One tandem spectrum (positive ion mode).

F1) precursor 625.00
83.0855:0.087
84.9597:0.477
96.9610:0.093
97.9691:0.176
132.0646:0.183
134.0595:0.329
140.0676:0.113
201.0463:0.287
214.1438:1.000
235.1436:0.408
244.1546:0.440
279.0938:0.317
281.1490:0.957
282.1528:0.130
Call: Reads as inorganic or metal-containing ion. A better scan would help confirm this. Confidence 0.78. Elutes at 130 s.

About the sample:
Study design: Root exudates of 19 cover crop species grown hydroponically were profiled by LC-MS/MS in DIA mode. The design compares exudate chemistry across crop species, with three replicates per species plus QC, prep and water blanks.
Run type: pooled QC
Method: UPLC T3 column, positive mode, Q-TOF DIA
Study: CoverCrop RootExudates LCMS/MS DIA
Tags: cover crops, root exudates
Accession: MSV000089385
